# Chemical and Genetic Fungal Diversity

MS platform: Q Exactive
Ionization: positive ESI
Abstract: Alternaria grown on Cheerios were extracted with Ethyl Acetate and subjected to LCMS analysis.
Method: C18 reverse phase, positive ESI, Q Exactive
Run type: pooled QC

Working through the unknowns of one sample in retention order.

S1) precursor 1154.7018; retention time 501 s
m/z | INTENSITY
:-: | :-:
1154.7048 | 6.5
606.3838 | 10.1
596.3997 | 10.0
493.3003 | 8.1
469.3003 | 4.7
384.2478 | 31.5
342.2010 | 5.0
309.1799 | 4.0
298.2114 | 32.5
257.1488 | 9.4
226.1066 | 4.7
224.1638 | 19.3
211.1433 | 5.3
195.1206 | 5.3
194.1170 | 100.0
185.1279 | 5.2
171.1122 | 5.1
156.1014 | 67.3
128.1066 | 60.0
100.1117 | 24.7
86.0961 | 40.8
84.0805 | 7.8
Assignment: [M+H]+ of C59H95N9O14; a weak lead is Clavariopsin G, CCC(C)C1C(=O)N(C)C(CC(C)C)C(=O)NCC(=O)N(C)C(C(C)C)C(=O)NC(Cc2ccc(OC)cc2)C(=O)OC(C(C)C)C(=O)N2CCCCC2C(=O)N(C)C(C(C)C)C(=O)NC(C(C)C)C(=O)N(C)C(CC(=O)O)C(=O)N1C or something close to it. Likely class: Peptidomimetics.

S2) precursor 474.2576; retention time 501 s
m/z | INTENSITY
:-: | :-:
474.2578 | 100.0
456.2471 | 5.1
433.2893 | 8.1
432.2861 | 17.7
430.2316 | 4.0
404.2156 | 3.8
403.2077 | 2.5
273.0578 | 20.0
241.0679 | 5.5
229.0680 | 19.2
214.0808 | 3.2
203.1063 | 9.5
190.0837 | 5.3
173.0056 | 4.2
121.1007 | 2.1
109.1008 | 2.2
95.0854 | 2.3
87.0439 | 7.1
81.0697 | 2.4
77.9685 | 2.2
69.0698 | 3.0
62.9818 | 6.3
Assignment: Neutral losses: H2O to 456.2471. Fragments with one fitting formula: 109.1008 C8H13+, 95.0854 C7H11+, 87.0439 C4H7O2+, 81.0697 C6H9+, 69.0698 C5H9+. Formula: undetermined. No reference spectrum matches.

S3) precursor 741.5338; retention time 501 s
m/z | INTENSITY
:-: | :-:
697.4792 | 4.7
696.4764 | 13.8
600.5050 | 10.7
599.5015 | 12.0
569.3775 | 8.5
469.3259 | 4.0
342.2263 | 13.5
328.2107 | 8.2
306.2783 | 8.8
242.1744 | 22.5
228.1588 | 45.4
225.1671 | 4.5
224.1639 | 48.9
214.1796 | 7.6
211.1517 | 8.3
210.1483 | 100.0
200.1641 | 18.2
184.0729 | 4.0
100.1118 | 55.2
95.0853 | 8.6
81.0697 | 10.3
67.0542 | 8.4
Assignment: Neutral losses: C2H7N to 696.4764. Main product ions: 228.1588 C12H22NO3+, 224.1639 C13H22NO2+, 210.1483 C12H20NO2+, 100.1118 C6H14N+. C39H73N4O9+; most likely C39H69N3O9 as [M+NH4]+. No structure assigned.

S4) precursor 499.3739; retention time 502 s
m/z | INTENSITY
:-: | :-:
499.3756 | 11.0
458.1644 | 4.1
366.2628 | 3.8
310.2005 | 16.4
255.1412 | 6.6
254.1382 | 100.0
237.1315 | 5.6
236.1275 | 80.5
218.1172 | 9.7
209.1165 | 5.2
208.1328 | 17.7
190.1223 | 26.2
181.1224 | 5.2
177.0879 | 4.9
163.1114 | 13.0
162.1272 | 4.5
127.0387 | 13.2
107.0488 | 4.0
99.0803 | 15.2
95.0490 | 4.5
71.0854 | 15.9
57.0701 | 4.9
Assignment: Peaks explained: 254.1382 C13H20NO4+, 236.1275 C13H18NO3+, 190.1223 C12H16NO+. Tentative composition C27H51N2O6+.

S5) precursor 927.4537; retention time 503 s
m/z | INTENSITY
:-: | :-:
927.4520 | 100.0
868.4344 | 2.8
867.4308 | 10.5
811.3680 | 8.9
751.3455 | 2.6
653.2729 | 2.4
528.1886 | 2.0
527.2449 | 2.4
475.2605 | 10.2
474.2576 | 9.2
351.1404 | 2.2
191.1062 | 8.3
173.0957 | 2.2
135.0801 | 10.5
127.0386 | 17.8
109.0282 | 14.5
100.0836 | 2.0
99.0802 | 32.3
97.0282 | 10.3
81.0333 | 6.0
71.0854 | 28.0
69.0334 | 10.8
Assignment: Neutral losses: C2H4O2 to 867.4308. Fragments with one fitting formula: 127.0386 C6H7O3+, 109.0282 C6H5O2+, 99.0802 C6H11O+, 71.0854 C5H11+, 69.0334 C4H5O+. Formula: undetermined. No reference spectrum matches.

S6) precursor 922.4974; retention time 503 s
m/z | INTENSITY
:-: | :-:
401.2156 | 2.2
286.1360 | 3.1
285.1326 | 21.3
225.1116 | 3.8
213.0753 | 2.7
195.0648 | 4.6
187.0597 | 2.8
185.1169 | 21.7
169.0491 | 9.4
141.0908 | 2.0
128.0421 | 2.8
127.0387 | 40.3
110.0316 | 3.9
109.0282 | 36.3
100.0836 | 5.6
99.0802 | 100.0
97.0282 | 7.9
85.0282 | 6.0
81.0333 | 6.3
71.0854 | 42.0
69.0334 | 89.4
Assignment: Fragment formulas: 127.0387 C6H7O3+, 99.0802 C6H11O+, 71.0854 C5H11+, 69.0334 C4H5O+. Tentative composition C44H76NO19+.

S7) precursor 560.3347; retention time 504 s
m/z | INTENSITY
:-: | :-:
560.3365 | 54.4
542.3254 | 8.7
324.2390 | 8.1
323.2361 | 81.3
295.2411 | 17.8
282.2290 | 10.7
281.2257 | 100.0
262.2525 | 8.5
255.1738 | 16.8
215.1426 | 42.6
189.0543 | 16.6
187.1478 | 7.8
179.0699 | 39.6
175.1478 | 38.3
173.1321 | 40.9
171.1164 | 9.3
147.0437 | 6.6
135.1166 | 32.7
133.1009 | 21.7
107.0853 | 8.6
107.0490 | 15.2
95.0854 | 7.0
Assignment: Tentative composition C35H46NO5+. This scan alone may not settle the call.

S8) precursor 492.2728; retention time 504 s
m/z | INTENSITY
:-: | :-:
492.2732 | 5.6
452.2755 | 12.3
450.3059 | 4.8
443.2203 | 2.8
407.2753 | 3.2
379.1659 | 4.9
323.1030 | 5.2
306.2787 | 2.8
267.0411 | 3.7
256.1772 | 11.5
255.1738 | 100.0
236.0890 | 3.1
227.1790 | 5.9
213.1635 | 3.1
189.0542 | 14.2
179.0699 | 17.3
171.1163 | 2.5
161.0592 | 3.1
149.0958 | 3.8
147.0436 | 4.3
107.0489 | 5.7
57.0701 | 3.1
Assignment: Main product ions: 255.1738 C18H23O+, 227.1790 C17H23+, 189.0542 C11H9O3+, 179.0699 C10H11O3+. Tentative composition C30H38NO5+.

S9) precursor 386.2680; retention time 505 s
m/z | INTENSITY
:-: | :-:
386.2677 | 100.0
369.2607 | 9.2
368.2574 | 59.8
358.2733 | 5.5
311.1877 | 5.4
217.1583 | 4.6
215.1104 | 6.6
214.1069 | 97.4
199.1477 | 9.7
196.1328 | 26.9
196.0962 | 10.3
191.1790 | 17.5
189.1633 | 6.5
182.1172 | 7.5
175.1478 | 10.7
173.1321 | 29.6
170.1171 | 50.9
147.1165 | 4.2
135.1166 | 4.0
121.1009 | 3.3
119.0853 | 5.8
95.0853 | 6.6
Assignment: Neutral losses: H2O to 368.2574. Assigned ions: 368.2574 C24H34NO2+, 196.1328 C11H18NO2+, 173.1321 C13H17+, 170.1171 C9H16NO2+. C24H36NO3+; most likely C24H35NO3 as [M+H]+. No structure assigned.

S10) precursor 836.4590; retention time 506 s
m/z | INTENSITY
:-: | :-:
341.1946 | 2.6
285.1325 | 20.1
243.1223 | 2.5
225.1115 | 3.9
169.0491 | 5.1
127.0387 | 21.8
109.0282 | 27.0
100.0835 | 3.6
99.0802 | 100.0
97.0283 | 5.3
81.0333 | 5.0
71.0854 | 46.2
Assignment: Fragments with one fitting formula: 127.0387 C6H7O3+, 109.0282 C6H5O2+, 99.0802 C6H11O+, 97.0283 C5H5O2+, 71.0854 C5H11+. Formula: undetermined. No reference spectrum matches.

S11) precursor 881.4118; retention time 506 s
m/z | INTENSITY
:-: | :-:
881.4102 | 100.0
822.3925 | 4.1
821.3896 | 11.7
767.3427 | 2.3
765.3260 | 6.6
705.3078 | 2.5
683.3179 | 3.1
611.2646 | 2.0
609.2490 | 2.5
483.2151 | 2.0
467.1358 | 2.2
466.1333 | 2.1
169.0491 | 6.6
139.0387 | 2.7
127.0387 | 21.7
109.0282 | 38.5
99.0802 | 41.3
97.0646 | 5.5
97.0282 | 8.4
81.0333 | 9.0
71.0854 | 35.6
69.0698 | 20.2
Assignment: Neutral losses: C2H4O2 to 821.3896. Fragments with one fitting formula: 127.0387 C6H7O3+, 109.0282 C6H5O2+, 99.0802 C6H11O+, 71.0854 C5H11+, 69.0698 C5H9+. Formula: undetermined. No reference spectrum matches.

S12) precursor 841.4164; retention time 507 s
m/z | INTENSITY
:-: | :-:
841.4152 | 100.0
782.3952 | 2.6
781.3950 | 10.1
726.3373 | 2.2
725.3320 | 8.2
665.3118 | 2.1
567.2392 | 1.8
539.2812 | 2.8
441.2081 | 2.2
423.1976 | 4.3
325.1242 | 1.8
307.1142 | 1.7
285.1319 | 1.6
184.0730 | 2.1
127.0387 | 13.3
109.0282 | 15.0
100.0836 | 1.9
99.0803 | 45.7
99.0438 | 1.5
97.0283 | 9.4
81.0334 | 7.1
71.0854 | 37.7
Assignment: Neutral losses: C2H4O2 to 781.3950. Fragment formulas: 781.3950 C38H62NaO15+, 127.0387 C6H7O3+, 109.0282 C6H5O2+, 99.0803 C6H11O+, 97.0283 C5H5O2+, 71.0854 C5H11+. Tentative composition C40H66NaO17+.

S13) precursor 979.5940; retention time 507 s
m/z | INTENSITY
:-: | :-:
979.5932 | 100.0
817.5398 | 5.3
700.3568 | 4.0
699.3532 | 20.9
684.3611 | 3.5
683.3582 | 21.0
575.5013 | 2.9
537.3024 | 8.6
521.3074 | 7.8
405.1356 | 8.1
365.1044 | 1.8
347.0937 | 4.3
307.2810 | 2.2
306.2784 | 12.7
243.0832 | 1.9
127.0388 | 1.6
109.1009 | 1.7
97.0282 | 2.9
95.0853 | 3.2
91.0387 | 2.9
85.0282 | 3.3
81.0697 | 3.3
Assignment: Neutral losses: C6H10O5 to 817.5398. Fragments with one fitting formula: 97.0282 C5H5O2+, 95.0853 C7H11+, 91.0387 C3H7O3+, 85.0282 C4H5O2+, 81.0697 C6H9+. Formula: undetermined. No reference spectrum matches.

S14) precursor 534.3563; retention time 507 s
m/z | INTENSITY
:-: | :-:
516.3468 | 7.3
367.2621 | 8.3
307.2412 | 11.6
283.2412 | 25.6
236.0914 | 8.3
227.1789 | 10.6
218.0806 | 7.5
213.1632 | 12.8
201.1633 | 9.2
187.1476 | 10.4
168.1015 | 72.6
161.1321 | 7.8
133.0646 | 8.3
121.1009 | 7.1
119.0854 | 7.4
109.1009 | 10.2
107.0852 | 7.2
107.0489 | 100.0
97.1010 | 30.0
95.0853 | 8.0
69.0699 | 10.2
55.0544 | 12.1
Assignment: Formula candidates: C34H48NO4+ (score 0.73, explains 100%); C27H53NO7P+ (score 0.26, explains 97%). If C34H48NO4+: fragments: 283.2412 C21H31+, 168.1015 C9H14NO2+, 107.0489 C7H7O+, 97.1010 C7H13+. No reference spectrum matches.

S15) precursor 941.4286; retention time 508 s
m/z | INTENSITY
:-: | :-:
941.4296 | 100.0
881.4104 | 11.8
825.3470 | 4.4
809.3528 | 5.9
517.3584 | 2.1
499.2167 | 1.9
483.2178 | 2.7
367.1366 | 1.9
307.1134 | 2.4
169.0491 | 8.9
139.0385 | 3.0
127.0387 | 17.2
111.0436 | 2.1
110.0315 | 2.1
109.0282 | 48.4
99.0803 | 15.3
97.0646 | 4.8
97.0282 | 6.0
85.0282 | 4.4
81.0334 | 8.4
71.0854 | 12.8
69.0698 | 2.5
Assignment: Neutral losses: C2H4O2 to 881.4104. Fragments with one fitting formula: 127.0387 C6H7O3+, 109.0282 C6H5O2+, 99.0803 C6H11O+, 81.0334 C5H5O+, 71.0854 C5H11+. Formula: undetermined. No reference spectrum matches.

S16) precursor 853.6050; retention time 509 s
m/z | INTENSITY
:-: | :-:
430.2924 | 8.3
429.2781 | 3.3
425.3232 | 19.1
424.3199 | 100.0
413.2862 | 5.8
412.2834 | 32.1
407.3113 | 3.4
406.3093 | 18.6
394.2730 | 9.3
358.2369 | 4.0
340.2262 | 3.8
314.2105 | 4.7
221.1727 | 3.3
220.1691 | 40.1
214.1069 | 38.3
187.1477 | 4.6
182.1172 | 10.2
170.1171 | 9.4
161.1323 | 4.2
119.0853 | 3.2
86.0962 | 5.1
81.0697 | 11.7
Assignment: Fragments with one fitting formula: 170.1171 C9H16NO2+, 86.0962 C5H12N+, 81.0697 C6H9+. Formula: undetermined. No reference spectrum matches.

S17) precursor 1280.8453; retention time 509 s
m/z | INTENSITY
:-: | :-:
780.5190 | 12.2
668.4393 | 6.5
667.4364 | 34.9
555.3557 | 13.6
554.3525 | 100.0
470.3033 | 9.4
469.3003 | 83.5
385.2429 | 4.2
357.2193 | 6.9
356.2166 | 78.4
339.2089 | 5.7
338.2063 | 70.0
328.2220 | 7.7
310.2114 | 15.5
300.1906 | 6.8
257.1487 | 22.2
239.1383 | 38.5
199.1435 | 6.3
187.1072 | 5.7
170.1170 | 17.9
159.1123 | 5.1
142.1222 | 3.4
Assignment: Fragments with one fitting formula: 170.1170 C9H16NO2+, 159.1123 C7H15N2O2+. Formula: undetermined. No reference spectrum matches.

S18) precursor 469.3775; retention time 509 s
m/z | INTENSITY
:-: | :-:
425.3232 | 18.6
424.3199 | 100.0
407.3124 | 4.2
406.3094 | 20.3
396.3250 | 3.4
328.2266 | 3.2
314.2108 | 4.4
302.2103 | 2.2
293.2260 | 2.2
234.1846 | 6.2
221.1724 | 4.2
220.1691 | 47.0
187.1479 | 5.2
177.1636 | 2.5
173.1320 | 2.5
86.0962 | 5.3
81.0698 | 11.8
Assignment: Neutral losses: C2H7N to 424.3199. Fragment formulas: 424.3199 C28H42NO2+, 220.1691 C14H22NO+. C30H49N2O2+; most likely C30H48N2O2 as [M+H]+. No structure assigned.

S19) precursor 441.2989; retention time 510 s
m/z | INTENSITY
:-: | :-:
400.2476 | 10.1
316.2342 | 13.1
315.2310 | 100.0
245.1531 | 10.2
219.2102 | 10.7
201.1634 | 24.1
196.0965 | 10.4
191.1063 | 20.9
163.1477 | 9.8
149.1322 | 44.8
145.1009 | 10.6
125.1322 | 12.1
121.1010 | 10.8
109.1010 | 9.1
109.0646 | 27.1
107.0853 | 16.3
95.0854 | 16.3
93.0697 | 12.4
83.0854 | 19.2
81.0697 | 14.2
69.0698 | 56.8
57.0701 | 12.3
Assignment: Assigned ions: 315.2310 C21H31O2+, 149.1322 C11H17+, 109.0646 C7H9O+, 69.0698 C5H9+. C28H41O4+; most likely C28H40O4 as [M+H]+. No structure assigned.
Candidates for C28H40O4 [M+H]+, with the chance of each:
  Jiangxienone, CC(C)C(C)C=CC(C)C1CCC2C(=CC(=O)OC3(C)CCC=CC3=O)C(=O)CCC21C (0.17)
  something else (0.83)

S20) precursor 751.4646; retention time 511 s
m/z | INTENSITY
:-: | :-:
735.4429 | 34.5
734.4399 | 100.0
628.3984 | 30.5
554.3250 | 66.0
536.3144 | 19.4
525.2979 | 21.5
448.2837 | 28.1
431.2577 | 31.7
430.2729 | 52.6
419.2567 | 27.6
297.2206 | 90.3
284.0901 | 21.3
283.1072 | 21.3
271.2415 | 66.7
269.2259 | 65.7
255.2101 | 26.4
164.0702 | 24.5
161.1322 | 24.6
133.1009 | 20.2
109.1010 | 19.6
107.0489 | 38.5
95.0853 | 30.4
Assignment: Tentative composition C40H73KO8P+. This ion alone may not settle the call.

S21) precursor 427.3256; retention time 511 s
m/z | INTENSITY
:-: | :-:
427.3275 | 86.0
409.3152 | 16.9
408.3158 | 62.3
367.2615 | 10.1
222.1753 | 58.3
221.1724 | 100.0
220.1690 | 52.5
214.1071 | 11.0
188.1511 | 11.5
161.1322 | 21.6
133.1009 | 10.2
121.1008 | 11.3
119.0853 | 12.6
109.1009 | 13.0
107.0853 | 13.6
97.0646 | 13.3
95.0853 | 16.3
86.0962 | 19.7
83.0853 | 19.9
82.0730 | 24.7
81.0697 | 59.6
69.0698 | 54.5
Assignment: Neutral losses: H2O to 409.3152. Fragments with one fitting formula: 161.1322 C12H17+, 86.0962 C5H12N+, 83.0853 C6H11+, 81.0697 C6H9+, 69.0698 C5H9+. Formula: undetermined. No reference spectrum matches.

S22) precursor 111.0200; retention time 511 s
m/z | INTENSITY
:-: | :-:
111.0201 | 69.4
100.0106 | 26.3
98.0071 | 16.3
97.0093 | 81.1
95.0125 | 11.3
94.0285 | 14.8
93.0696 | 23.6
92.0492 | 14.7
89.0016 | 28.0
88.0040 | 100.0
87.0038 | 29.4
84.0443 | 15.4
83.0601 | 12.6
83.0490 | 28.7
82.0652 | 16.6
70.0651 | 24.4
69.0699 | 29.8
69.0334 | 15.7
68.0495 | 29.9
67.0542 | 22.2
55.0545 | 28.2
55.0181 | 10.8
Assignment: Fragments with one fitting formula: 55.0181 C3H3O+. Formula: undetermined. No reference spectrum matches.
